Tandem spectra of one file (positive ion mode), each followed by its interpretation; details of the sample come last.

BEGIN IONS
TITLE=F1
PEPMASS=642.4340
625.4120 100 C38H57O7+ loss of NH3
642.4351 70 C38H60NO7+ (precursor)
105.0701 15 C8H9+
601.4303 7
607.4072 5
505.3536 5 C30H49O6+
625.3198 4
606.4597 4
END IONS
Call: Tentative composition C38H60NO7+. (p = 0.51). RT 297 s.
Possible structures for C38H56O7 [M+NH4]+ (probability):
  CCCCCCCCCCCCCCCC(=O)OCC(O)C1OC(c2ccc(C)cc2)OC2COC(c3ccc(C)cc3)OC21 (in silico) (10%)
  something else (90%)

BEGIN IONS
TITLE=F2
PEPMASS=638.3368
621.3097 100 C33H51O7P2+ loss of NH3
509.1853 21 C25H35O7P2+
565.2479 20 C29H43O7P2+ loss of C4H11N
638.3367 17 C33H54NO7P2+ (precursor)
453.1230 5 C21H27O7P2+
335.1771 4
END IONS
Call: Tentative composition C33H54NO7P2+. (p = 0.59). RT 288 s.
Possible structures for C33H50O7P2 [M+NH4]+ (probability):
  CC(C)(C)c1ccc(OP2OCC3(CO2)COP(=O)(Oc2ccc(C(C)(C)C)cc2C(C)(C)C)OC3)c(C(C)(C)C)c1 (39%)
  something else (61%)

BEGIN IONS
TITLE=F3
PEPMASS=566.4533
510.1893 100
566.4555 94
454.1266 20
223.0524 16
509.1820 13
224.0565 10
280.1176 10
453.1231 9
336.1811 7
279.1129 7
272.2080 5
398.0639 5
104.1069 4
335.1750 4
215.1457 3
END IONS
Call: Tentative composition C30H65NO6P+. RT 281 s.

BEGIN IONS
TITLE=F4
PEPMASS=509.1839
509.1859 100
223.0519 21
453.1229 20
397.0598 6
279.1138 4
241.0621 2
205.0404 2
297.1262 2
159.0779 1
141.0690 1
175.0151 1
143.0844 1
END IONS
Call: Reads as metal adduct ion. (p = 0.66). RT 281 s.

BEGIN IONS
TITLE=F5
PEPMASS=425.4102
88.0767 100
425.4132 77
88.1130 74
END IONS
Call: Ranked ion formulas (unconfirmed): C26H53N2O2+ (65% of fragment height). If right, neutral C26H52N2O2, [M+H]+. If C26H53N2O2+: assigned ions: 88.1130 C5H14N+, 88.0767 C4H10NO+. RT 269 s.

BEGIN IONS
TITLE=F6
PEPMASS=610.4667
431.3872 100 C29H51O2+
610.4683 83 C35H64NO7+ (precursor)
550.3173 38
165.0908 36 C10H13O2+
593.4464 13
549.3319 11
593.4723 6
550.2900 6
404.1887 5
184.0693 4
267.0009 4
593.4096 4
355.0715 4
549.3035 4
END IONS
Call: Likely formula C35H60O7 ([M+NH4]+, ion C35H64NO7+). A better scan would help confirm this. (p = 0.78). RT 297 s.
Possible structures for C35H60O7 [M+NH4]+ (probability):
  Cc1c(C)c2c(c(C)c1OC1OC(CO)C(O)C(O)C1O)CCC(C)(CCCC(C)CCCC(C)CCCC(C)C)O2 (33%)
  Cc1c(C)c2c(c(C)c1OC1OC(C(O)CO)C(O)C1O)CCC(C)(CCCC(C)CCCC(C)CCCC(C)C)O2 (3%)
  something else (64%)

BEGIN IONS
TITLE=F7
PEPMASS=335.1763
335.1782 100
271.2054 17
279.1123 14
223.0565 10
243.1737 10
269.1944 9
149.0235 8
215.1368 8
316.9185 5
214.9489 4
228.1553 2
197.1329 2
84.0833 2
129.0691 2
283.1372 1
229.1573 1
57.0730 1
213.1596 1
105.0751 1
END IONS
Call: Tentative composition C19H28O3P+. May be an in-source fragment. RT 275 s.

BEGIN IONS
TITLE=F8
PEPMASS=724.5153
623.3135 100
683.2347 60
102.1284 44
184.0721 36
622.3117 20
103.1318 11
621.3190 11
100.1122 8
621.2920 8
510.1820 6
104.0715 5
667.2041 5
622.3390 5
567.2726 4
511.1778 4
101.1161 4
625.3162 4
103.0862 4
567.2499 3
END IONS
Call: By mass alone: 104.0715 C4H10NO2+, 102.1284 C6H16N+, 100.1122 C6H14N+. RT 277 s.

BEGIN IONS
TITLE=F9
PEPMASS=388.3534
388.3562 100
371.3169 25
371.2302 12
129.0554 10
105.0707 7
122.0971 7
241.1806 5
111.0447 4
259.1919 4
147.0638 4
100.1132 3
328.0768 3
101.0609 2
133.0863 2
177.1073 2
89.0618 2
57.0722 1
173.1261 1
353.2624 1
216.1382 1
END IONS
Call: By mass alone: 129.0554 C6H9O3+, 122.0971 C8H12N+, 111.0447 C6H7O2+, 105.0707 C8H9+, 100.1132 C6H14N+. RT 286 s.

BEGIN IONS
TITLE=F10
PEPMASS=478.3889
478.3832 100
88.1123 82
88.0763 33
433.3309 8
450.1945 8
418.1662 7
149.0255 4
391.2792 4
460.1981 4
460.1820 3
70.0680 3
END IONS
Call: Ranked ion formulas (unconfirmed): C29H52NO4+ (52% of fragment height). If C29H52NO4+: peaks explained: 433.3309 C27H45O4+, 88.1123 C5H14N+, 88.0763 C4H10NO+. Losses from the precursor: C2H7N to 433.3309. RT 299 s.

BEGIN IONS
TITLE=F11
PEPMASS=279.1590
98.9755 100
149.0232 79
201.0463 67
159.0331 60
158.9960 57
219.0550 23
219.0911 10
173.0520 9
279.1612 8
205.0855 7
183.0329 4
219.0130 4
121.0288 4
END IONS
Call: Reads as calcium adduct ion (CaC10H27N2O4+). (p = 0.73). RT 299 s.

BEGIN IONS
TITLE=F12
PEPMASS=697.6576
360.3228 100 C22H43NNaO+
697.6559 14 C44H86N2NaO2+ (precursor)
638.4428 5
END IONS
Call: Tentative composition C44H86N2NaO2+. (p = 0.69). RT 270 s.

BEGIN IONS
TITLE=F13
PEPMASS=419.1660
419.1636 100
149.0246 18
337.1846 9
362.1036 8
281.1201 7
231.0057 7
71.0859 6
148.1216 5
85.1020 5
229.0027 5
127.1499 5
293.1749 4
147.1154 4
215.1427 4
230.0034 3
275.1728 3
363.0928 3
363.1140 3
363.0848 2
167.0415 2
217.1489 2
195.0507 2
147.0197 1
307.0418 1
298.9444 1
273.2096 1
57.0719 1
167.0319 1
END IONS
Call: By mass alone: 85.1020 C6H13+, 71.0859 C5H11+. RT 275 s.

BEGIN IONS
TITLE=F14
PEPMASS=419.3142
419.3163 100 C26H43O4+ (precursor)
149.0230 88 C8H5O3+
275.1640 26 C17H23O3+
71.0872 16
127.1469 14
85.1024 13
293.1809 8
57.0726 5
121.0278 3
END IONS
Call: Tentative composition C26H43O4+. Another ion of the same compound would help confirm this. (p = 0.70). RT 291 s.

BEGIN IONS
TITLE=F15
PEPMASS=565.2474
565.2473 100 C29H43O7P2+ (precursor)
509.1852 73 C25H35O7P2+ loss of C4H8
453.1206 21 C21H27O7P2+
223.0511 17
279.1147 13 C15H20O3P+
335.1772 7
271.2055 5 C19H27O+
397.0594 5 C17H19O7P2+
215.1434 3
241.0598 2
END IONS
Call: Tentative composition C29H43O7P2+. (p = 0.58). RT 281 s.

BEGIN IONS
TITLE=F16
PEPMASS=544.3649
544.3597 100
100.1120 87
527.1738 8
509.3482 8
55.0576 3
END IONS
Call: Ranked ion formulas (unconfirmed): C32H50NO6+ (68% of fragment height). By mass alone: 100.1120 C6H14N+. RT 272 s.

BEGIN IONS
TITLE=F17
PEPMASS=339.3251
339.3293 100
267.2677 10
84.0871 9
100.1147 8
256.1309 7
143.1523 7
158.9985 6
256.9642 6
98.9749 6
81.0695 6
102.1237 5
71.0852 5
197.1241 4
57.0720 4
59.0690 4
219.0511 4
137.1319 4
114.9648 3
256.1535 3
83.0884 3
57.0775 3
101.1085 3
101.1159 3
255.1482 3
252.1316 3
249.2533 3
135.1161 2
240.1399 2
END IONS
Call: By mass alone: 137.1319 C10H17+, 101.1085 C5H13N2+, 81.0695 C6H9+, 71.0852 C5H11+. RT 291 s.

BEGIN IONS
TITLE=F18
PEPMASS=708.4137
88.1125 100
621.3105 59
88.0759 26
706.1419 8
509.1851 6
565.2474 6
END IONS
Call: By mass alone: 88.1125 C5H14N+, 88.0759 C4H10NO+. RT 285 s.

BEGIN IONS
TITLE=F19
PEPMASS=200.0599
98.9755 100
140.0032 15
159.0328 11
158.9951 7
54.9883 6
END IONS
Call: Reads as calcium adduct ion (CaC7H14NO3+). (p = 0.58). RT 298 s.

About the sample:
Species: Homo sapiens
Clinical group: healthy control
Method: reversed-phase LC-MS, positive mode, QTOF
Treatment: peak exercise
Material: plasma
Data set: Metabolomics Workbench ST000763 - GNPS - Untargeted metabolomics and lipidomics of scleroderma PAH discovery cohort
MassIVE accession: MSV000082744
